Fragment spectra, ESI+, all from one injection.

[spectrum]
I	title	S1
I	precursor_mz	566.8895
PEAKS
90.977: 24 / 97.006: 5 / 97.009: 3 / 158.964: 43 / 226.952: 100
Reads as inorganic or metal-containing ion. (p = 0.80). Elutes at 430 s. CE 27.5.

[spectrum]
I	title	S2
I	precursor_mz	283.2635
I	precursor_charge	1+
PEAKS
69.071: 22 = C5H9+ / 81.071: 36 = C6H9+ / 83.086: 34 = C6H11+ / 89.060: 28 / 95.086: 60 = C7H11+
97.102: 24 = C7H13+ / 109.102: 37 = C8H13+ / 135.117: 22 = C10H15+ / 164.921: 35 / 283.264: 100 = precursor
C18H35O2+; most likely C18H34O2 as [M+H]+. No structure assigned. (p = 0.79). Elutes at 431 s. CE 27.5.

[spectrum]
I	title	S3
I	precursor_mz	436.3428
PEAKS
57.071: 18 = C4H9+ / 71.086: 29 = C5H11+ / 96.922: 4 / 149.024: 100 = C8H5O3+ / 164.921: 22
167.034: 29 = C8H7O4+ / 191.071: 12 = C11H11O3+ / 209.081: 20 = C11H13O4+ / 232.908: 38 / 300.896: 8
[M+NH4]+ of C26H42O4; a weak lead is Diisononyl phthalate, CC(C)CCCCCCOC(=O)c1ccccc1C(=O)OCCCCCCC(C)C or something close to it. Likely class: Benzene and substituted derivatives. (p = 0.68). Elutes at 432 s. CE 27.5.
Structure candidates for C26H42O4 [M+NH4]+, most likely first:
- Diisononyl phthalate, CC(C)CCCCCCOC(=O)c1ccccc1C(=O)OCCCCCCC(C)C 0.27
- 3-O-pentadecyl 1-O-propyl benzene-1,3-dicarboxylate, CCCCCCCCCCCCCCCOC(=O)c1cccc(C(=O)OCCC)c1 0.03
- Dinonyl phthalate, CCCCCCCCCOC(=O)c1ccccc1C(=O)OCCCCCCCCC 0.03
- Octyl decyl phthalate, CCCCCCCCCCOC(=O)c1ccccc1C(=O)OCCCCCCCC 0.03
- not listed 0.64

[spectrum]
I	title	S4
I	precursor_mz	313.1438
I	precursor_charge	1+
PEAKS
57.071: 4 / 59.050: 3 / 66.055: 6 / 91.055: 100 = C7H7+ / 149.024: 31 = C8H5O3+
159.021: 10 / 191.071: 4 = C11H11O3+ / 209.081: 6 = C11H13O4+ / 215.083: 6 / 275.141: 4
[M+H]+ of C19H20O4; probably Benzyl butyl phthalate, CCCCOC(=O)c1ccccc1C(=O)OCc1ccccc1 or a near isomer. Likely class: Benzene and substituted derivatives. (p = 0.83). Elutes at 433 s. CE 27.5.
Structure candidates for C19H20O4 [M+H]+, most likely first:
- Benzyl butyl phthalate, CCCCOC(=O)c1ccccc1C(=O)OCc1ccccc1 0.83
- not listed 0.17

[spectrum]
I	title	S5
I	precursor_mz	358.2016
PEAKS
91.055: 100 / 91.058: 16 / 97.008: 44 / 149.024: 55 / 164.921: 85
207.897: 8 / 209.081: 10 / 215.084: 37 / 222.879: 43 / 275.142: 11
Ion formula probably C21H28NO4+. The call may need more than this one scan. Some main peaks are unassigned, so the spectrum may be mixed. Elutes at 433 s. CE 27.5.

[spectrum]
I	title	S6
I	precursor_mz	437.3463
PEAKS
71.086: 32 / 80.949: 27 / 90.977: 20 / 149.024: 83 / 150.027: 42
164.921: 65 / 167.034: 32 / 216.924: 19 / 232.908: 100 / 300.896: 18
Ion formula C26H46NO4+; adduct and structure open. The selected precursor is its M+1 isotope peak. Elutes at 433 s. CE 27.5.

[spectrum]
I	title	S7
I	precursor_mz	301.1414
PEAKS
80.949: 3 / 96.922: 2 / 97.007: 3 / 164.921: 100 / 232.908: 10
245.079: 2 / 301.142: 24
Ion formula C16H22NaO4+; adduct and structure open. Another ion of the same compound would help confirm this. Some main peaks are unassigned, so the spectrum may be mixed. Elutes at 433 s. CE 27.5.

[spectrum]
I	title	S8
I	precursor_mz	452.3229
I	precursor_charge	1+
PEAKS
89.060: 100 = C4H9O2+ / 97.008: 18 / 133.086: 51 = C6H13O3+ / 145.123: 79 = C8H17O2+ / 155.071: 58 = C8H11O3+
163.133: 96 = C8H19O3+ / 217.107: 27 = C10H17O5+ / 239.149: 25 = C10H23O6+ / 255.160: 22 / 317.197: 40
Likely Bis[2-(2-butoxyethoxy)ethyl] hexandioate, CCCCOCCOCCOC(=O)CCCCC(=O)OCCOCCOCCCC (C22H42O8, [M+NH4]+). (p = 0.71). Elutes at 434 s. CE 27.5.
Structure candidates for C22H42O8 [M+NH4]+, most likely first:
- Bis[2-(2-butoxyethoxy)ethyl] hexandioate, CCCCOCCOCCOC(=O)CCCCC(=O)OCCOCCOCCCC 0.71
- not listed 0.29

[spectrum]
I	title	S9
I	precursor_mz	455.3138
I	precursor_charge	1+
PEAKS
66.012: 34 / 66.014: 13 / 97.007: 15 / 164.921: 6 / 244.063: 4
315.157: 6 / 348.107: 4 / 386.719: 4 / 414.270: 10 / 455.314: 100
Ion formula C27H44NaO4+; adduct and structure open. A better scan would help confirm this. Elutes at 434 s. CE 27.5.

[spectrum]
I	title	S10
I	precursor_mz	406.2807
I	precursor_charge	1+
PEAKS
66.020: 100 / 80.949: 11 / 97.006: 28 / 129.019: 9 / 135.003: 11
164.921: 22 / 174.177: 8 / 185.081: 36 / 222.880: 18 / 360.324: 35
Ion formula probably C20H40NO7+. The call may need more than this one scan. Elutes at 434 s. CE 27.5.

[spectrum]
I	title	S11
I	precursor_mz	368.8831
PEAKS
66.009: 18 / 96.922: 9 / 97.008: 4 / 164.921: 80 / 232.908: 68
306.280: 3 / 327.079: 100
Reads as inorganic or metal-containing ion. (p = 0.80) The spectrum may be mixed. Elutes at 434 s. CE 27.5.

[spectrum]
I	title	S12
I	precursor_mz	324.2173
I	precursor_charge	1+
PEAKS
57.071: 25 = C4H9+ / 59.050: 9 = C3H7O+ / 80.949: 9 / 97.009: 15 / 101.060: 10 = C5H9O2+
149.024: 100 = C8H5O3+ / 167.034: 8 = C8H7O4+ / 191.070: 10 / 209.081: 30 = C11H13O4+ / 306.052: 8
C18H30NO4+; most likely C18H26O4 as [M+NH4]+. No structure assigned. Likely class: Benzene and substituted derivatives. (p = 0.72). Elutes at 435 s. CE 27.5.
Structure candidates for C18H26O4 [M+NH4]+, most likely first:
- 2-O-heptyl 1-O-propyl benzene-1,2-dicarboxylate, CCCCCCCOC(=O)c1ccccc1C(=O)OCCC 0.16
- CCCOC(=O)c1ccccc1C(=O)OC(C(C)C)C(C)C 0.06
- 4-O-heptyl 1-O-propyl benzene-1,4-dicarboxylate, CCCCCCCOC(=O)c1ccc(C(=O)OCCC)cc1 0.05
- 3-O-heptyl 1-O-propyl benzene-1,3-dicarboxylate, CCCCCCCOC(=O)c1cccc(C(=O)OCCC)c1 0.03
- not listed 0.70

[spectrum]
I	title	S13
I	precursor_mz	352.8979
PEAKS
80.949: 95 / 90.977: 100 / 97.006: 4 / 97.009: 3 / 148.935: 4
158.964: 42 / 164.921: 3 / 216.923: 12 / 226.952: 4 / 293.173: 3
Reads as inorganic or metal-containing ion. (p = 0.80). Elutes at 435 s. CE 27.5.

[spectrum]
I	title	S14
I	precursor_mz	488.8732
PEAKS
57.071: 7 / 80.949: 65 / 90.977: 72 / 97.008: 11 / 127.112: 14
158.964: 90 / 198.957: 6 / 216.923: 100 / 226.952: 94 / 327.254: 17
Reads as inorganic or metal-containing ion. (p = 0.80). Elutes at 436 s. CE 27.5.

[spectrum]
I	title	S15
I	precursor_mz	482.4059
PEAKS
71.086: 8 = C5H11+ / 89.060: 91 / 97.007: 23 / 133.086: 100 / 149.118: 15 = C7H17O3+
164.921: 7 / 177.112: 26 / 283.175: 37 = C12H27O7+ / 288.922: 8 / 441.299: 10
C25H56NO7+; most likely C25H52O7 as [M+NH4]+. No structure assigned. (p = 0.89). Elutes at 436 s. CE 27.5.
Structure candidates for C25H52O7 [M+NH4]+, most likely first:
- CCCCCCCCCCCCCOCCOCCOCCOCCOCCOCCO 0.27
- CCCCCCCCCCCC(C)OCCOCCOCCOCCOCCOCCO (in silico) 0.08
- not listed 0.65

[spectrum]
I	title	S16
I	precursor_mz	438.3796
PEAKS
66.055: 26 / 66.057: 25 / 80.949: 12 / 89.060: 100 / 97.007: 19
133.086: 94 / 164.921: 14 / 177.112: 14 / 195.123: 14 = C8H19O5+ / 239.149: 59 = C10H23O6+
C23H52NO6+; most likely C23H48O6 as [M+NH4]+. No structure assigned. Likely class: Organooxygen compounds. (p = 0.83). Elutes at 436 s. CE 27.5.
Structure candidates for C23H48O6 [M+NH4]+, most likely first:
- 2-[2-[2-[2-(2-tridecoxyethoxy)ethoxy]ethoxy]ethoxy]ethanol, CCCCCCCCCCCCCOCCOCCOCCOCCOCCO 0.20
- CCCCCCCCCCCC(C)OCCOCCOCCOCCOCCO (in silico) 0.08
- not listed 0.72

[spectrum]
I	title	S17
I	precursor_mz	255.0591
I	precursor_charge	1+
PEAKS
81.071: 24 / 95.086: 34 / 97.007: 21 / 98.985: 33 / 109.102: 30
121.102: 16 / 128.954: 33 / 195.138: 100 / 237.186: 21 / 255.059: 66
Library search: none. No confident formula. Elutes at 437 s. CE 27.5.

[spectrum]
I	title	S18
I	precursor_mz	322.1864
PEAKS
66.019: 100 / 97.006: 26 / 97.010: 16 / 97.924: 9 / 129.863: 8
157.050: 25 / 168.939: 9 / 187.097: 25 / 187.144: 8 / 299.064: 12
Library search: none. Tentative formulas, best first: C14H28NO7+ (score 0.22, explains 38%). Elutes at 437 s. CE 27.5.

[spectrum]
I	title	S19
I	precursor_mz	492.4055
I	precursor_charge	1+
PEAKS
57.071: 52 = C4H9+ / 71.086: 95 = C5H11+ / 85.102: 100 = C6H13+ / 99.117: 13 = C7H15+ / 102.128: 18
149.024: 49 = C8H5O3+ / 167.034: 8 = C8H7O4+ / 191.071: 6 = C11H11O3+ / 209.082: 8 = C11H13O4+ / 288.923: 5
C30H54NO4+; most likely C30H50O4 as [M+NH4]+. No structure assigned. Likely class: Benzene and substituted derivatives. (p = 0.71). Elutes at 438 s. CE 27.5.

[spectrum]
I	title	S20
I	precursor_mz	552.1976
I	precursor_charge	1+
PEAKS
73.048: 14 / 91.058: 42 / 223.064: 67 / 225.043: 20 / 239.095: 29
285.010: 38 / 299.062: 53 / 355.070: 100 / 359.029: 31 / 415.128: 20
Reads as siloxane background ion. (p = 0.95). Elutes at 438 s. CE 27.5.

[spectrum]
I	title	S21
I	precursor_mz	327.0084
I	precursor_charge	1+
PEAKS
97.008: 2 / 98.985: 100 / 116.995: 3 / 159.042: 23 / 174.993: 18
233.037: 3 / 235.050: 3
Ion formula probably C9H19Cl3O4P+. Elutes at 438 s. CE 27.5.

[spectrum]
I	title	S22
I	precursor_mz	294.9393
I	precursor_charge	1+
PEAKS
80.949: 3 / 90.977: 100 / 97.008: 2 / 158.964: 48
Reads as inorganic or metal-containing ion. (p = 0.80). Elutes at 439 s. CE 27.5.

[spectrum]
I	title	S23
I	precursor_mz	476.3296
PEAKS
90.977: 8 / 97.005: 6 = CH6O3P+ / 97.009: 9 / 164.921: 5 / 291.114: 19 = C16H20O3P+
347.178: 100 = C20H28O3P+ / 403.240: 31 = C24H36O3P+ loss of C4H11N / 407.235: 24 / 459.302: 8 = C28H44O3P+ loss of NH3 / 463.298: 9
Tentatively bis(2,4-ditert-butylphenyl) hydrogen phosphite, CC(C)(C)c1ccc(OP(O)Oc2ccc(C(C)(C)C)cc2C(C)(C)C)c(C(C)(C)C)c1 (C28H43O3P, [M+NH4]+). (p = 0.55). Elutes at 439 s. CE 27.5.
Structure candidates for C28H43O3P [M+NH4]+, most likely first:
- bis(2,4-ditert-butylphenyl) hydrogen phosphite, CC(C)(C)c1ccc(OP(O)Oc2ccc(C(C)(C)C)cc2C(C)(C)C)c(C(C)(C)C)c1 0.55
- not listed 0.45

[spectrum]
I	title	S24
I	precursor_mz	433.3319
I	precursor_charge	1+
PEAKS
57.071: 56 = C4H9+ / 71.086: 100 = C5H11+ / 85.102: 56 = C6H13+ / 90.977: 9 / 97.005: 16
97.009: 22 / 149.024: 58 = C8H5O3+ / 158.964: 13 / 164.921: 18 / 433.328: 33 = precursor
[M+H]+ of C27H44O4; a weak lead is 1-O-decyl 2-O-(7-methyloctyl) benzene-1,2-dicarboxylate, CCCCCCCCCCOC(=O)c1ccccc1C(=O)OCCCCCCC(C)C or something close to it. Likely class: Benzene and substituted derivatives. A better scan would help confirm this. (p = 0.51). Elutes at 439 s. CE 27.5.

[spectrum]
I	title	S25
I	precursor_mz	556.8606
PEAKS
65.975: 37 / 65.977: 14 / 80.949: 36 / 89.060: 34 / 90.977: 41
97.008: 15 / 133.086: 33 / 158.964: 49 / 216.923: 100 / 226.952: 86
Reads as inorganic or metal-containing ion. (p = 0.80). Elutes at 439 s. CE 27.5.

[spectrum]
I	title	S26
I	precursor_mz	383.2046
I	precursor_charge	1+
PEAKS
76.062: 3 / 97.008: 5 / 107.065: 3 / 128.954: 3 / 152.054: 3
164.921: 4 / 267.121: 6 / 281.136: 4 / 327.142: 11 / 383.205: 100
Ion formula C18H32NaO7+; adduct and structure open. A better scan would help confirm this. Elutes at 439 s. CE 27.5.

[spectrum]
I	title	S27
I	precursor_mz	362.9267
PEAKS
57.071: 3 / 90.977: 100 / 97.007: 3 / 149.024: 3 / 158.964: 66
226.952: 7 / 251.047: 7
Probably not a sample metabolite as such: salt cluster ion, C5H5O10Na6+. (p = 0.94). Elutes at 441 s. CE 27.5.

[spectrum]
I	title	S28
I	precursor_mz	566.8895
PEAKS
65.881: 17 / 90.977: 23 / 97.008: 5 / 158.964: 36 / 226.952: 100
Reads as inorganic or metal-containing ion. (p = 0.80). Elutes at 441 s. CE 27.5.

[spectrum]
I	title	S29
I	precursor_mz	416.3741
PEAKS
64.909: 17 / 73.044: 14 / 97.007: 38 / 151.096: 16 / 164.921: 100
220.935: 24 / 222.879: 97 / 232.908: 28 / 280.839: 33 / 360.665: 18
Ion formula probably C24H50NO4+. A better scan would help confirm this. Some main peaks are unassigned, so the spectrum may be mixed. Elutes at 441 s. CE 27.5.

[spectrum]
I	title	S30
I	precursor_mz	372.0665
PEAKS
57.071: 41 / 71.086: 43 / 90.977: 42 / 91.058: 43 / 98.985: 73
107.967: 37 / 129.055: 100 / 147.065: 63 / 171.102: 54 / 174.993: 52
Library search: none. Tentative formulas, best first: C16H19ClNO5S+ (score 0.20, explains 49%); C15H19NO6PS+ (score 0.13, explains 55%). Small ions: 171.102 C9H15O3+, 147.065 C6H11O4+, 129.055 C6H9O3+. The spectrum may be mixed. Elutes at 442 s. CE 27.5.

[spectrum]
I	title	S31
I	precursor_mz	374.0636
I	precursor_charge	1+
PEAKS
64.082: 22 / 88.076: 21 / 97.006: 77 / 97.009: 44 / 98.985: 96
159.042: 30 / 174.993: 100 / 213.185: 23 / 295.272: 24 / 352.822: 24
Reads as inorganic or metal-containing ion. A better scan would help confirm this. (p = 0.78). Elutes at 442 s. CE 27.5.

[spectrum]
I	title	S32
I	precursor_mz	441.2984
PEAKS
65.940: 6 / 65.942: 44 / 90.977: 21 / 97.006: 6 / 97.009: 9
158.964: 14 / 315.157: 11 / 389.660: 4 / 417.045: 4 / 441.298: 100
Ion formula C26H42NaO4+; adduct and structure open. A better scan would help confirm this. Elutes at 442 s. CE 27.5.

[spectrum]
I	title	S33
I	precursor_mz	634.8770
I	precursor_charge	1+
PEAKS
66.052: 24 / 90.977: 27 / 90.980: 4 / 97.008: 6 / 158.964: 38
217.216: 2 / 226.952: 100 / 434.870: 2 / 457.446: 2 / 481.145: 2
Reads as inorganic or metal-containing ion. (p = 0.80). Elutes at 442 s. CE 27.5.

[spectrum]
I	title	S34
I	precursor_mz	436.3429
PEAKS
57.071: 17 = C4H9+ / 71.086: 25 = C5H11+ / 96.922: 5 / 149.024: 100 = C8H5O3+ / 164.921: 22
167.034: 27 = C8H7O4+ / 191.071: 13 = C11H11O3+ / 209.081: 16 = C11H13O4+ / 232.908: 41 / 300.896: 7
[M+NH4]+ of C26H42O4; a weak lead is Diisononyl phthalate, CC(C)CCCCCCOC(=O)c1ccccc1C(=O)OCCCCCCC(C)C or something close to it. Likely class: Benzene and substituted derivatives. (p = 0.68). Elutes at 443 s. CE 27.5.
Structure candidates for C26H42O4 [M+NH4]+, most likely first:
- Diisononyl phthalate, CC(C)CCCCCCOC(=O)c1ccccc1C(=O)OCCCCCCC(C)C 0.27
- 3-O-pentadecyl 1-O-propyl benzene-1,3-dicarboxylate, CCCCCCCCCCCCCCCOC(=O)c1cccc(C(=O)OCCC)c1 0.03
- Dinonyl phthalate, CCCCCCCCCOC(=O)c1ccccc1C(=O)OCCCCCCCCC 0.03
- Octyl decyl phthalate, CCCCCCCCCCOC(=O)c1ccccc1C(=O)OCCCCCCCC 0.03
- not listed 0.64

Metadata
Source: Homo sapiens
Instrument: Thermo Q Exactive Orbitrap
Extract: ACN phase
Treatment: adipogenic differentiation cocktail
Material: Adipocyte spheroids
Time: day 0
Strain: TERT-hWA
Method: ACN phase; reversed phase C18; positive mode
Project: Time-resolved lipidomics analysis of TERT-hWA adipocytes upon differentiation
